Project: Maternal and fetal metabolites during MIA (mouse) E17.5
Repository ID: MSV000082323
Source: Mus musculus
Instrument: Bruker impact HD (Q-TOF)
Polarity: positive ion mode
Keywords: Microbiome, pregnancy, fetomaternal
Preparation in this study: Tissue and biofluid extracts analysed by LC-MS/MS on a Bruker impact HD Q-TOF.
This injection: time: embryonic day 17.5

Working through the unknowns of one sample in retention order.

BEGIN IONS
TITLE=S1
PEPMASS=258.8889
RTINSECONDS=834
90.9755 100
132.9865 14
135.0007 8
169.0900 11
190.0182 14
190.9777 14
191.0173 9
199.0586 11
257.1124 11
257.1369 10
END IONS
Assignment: Reads as inorganic or metal-containing ion. A better scan would help confirm this.

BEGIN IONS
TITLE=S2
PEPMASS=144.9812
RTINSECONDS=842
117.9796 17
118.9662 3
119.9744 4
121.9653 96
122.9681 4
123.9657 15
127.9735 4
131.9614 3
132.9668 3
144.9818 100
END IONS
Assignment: Reads as inorganic or metal-containing ion.

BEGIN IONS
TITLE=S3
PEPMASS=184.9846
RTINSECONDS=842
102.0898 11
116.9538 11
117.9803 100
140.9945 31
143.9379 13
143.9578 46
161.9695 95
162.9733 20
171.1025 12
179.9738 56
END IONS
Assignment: Reads as inorganic or metal-containing ion. A better scan would help confirm this.

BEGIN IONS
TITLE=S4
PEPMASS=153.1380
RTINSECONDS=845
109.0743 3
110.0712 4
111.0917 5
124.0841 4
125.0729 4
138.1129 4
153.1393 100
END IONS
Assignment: Best ion formula, uncertain: C9H17N2+.

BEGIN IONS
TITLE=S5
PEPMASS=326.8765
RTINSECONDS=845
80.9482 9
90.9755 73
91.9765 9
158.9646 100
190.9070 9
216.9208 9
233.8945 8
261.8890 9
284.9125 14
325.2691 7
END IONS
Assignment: Reads as inorganic or metal-containing ion. A better scan would help confirm this.

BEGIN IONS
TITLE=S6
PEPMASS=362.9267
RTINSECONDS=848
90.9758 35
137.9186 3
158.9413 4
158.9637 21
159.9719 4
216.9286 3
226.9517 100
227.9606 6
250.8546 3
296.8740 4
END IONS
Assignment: Reads as inorganic or metal-containing ion.

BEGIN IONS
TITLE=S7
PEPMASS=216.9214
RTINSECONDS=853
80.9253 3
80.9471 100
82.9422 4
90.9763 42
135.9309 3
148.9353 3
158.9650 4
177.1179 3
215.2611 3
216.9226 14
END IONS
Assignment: Reads as salt cluster ion (C2H2O4ClNa4+).

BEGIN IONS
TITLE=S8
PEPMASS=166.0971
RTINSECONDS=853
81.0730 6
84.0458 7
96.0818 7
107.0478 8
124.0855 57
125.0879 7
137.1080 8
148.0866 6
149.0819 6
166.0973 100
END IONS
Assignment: Best ion formula, uncertain: C8H12N3O+. A better scan would help confirm this.

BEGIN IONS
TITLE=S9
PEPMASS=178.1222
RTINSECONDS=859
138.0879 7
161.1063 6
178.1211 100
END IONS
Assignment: Best ion formula, uncertain: C11H16NO+. A better scan would help confirm this.

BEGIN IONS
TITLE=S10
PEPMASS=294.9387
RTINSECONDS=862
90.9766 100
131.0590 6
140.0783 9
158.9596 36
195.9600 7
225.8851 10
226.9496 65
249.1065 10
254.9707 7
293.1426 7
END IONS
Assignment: Reads as inorganic or metal-containing ion.

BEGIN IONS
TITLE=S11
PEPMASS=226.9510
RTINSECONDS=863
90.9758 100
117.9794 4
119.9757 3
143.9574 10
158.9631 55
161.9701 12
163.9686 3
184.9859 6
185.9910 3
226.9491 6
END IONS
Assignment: Reads as inorganic or metal-containing ion.

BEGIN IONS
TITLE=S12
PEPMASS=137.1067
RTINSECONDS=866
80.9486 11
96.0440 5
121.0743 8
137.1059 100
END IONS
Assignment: Best ion formula, uncertain: C8H13N2+. A better scan would help confirm this.

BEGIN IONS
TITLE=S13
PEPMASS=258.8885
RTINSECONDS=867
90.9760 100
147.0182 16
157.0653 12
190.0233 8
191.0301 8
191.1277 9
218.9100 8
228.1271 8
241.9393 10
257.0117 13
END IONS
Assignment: Reads as inorganic or metal-containing ion. A better scan would help confirm this.

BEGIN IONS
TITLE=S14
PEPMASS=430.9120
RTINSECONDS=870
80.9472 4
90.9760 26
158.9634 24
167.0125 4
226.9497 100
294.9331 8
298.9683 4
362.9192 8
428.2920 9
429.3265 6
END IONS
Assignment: Reads as inorganic or metal-containing ion.

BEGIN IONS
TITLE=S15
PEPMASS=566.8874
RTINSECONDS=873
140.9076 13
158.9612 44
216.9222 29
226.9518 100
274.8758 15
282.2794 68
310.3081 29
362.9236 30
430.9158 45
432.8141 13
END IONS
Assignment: Reads as inorganic or metal-containing ion. A better scan would help confirm this.

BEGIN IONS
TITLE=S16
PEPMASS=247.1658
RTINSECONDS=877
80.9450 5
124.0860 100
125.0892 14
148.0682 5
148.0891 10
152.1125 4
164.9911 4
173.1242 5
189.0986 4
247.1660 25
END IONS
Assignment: Best ion formula, uncertain: C12H19N6+. A better scan would help confirm this.
Peak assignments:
- m/z 124.0860 C6H10N3+
- m/z 247.1660 C12H19N6+ (precursor)

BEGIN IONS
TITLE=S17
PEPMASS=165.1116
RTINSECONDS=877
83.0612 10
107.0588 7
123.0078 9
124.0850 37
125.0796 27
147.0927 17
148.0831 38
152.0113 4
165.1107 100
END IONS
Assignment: Best ion formula, uncertain: C6H14N4Na+. This spectrum alone may not be enough to confirm it.
Peak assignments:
- m/z 83.0612 C4H7N2+
- m/z 107.0588 C4H8N2Na+
- m/z 124.0850 C4H11N3Na+
- m/z 165.1107 C6H14N4Na+ (precursor)

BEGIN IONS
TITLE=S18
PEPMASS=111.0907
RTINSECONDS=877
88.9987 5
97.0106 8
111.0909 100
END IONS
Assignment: Best ion formula, uncertain: C6H11N2+. A better scan would help confirm this.

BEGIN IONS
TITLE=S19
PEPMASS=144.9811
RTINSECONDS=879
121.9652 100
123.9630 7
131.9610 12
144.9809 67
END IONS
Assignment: Reads as inorganic or metal-containing ion.

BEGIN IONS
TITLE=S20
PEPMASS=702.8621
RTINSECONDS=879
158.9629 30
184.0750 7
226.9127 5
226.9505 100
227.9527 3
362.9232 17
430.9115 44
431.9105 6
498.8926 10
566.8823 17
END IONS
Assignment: Reads as salt cluster ion (C10H6O16F6Na9+).

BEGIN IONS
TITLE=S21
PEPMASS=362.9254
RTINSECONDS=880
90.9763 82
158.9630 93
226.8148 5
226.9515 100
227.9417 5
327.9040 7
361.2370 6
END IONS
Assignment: Reads as inorganic or metal-containing ion.

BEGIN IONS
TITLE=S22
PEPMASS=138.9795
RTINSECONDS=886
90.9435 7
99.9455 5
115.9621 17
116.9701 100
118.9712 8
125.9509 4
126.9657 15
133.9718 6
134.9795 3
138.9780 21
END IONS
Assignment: Reads as inorganic or metal-containing ion.

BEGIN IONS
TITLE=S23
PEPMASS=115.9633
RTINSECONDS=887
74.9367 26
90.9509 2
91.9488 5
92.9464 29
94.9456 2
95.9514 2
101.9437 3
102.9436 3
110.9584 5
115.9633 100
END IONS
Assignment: Reads as inorganic or metal-containing ion.

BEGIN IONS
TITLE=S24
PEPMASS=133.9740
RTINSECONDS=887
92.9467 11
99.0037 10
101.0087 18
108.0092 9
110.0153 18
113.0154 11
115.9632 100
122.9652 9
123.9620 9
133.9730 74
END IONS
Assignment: Reads as inorganic or metal-containing ion. A better scan would help confirm this.

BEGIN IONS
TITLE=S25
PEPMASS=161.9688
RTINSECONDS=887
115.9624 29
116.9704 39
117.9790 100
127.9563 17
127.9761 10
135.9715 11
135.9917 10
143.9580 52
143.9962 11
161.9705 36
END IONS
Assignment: Reads as inorganic or metal-containing ion. A better scan would help confirm this.

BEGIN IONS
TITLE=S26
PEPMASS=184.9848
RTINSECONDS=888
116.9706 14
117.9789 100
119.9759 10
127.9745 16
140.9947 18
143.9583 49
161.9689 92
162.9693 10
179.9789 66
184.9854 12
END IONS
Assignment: Reads as inorganic or metal-containing ion.

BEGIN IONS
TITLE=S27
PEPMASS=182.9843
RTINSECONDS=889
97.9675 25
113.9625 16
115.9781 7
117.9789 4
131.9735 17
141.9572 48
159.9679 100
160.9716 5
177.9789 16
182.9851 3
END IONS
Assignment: Reads as inorganic or metal-containing ion.

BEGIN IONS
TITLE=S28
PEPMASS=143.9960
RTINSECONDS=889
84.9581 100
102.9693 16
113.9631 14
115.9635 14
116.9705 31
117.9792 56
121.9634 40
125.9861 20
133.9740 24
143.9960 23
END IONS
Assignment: Reads as inorganic or metal-containing ion.

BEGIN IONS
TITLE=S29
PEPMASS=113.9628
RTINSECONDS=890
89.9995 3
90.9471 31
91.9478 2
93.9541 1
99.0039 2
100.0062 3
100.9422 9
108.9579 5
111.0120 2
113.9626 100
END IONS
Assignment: Reads as inorganic or metal-containing ion.

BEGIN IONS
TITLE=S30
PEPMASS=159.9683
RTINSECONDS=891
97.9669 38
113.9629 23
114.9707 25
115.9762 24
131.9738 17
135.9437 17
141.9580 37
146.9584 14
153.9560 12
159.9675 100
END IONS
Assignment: Reads as inorganic or metal-containing ion. A better scan would help confirm this.

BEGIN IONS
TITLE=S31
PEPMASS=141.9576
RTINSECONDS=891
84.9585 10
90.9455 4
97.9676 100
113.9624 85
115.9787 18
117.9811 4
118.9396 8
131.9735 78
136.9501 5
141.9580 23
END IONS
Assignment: Reads as inorganic or metal-containing ion.

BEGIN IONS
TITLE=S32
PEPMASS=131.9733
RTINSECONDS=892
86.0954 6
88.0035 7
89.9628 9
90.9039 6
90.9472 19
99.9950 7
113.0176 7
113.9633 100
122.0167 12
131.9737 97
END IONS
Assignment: Reads as inorganic or metal-containing ion.

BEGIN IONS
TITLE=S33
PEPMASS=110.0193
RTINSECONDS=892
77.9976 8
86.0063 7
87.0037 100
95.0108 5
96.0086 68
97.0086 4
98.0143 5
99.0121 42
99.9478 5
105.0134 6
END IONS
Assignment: Reads as magnesium adduct ion (MgC2H7O2Na+).

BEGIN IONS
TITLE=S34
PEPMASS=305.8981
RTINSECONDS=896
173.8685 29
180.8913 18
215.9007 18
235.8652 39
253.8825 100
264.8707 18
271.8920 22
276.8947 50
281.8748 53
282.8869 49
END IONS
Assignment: Reads as inorganic or metal-containing ion. A better scan would help confirm this.
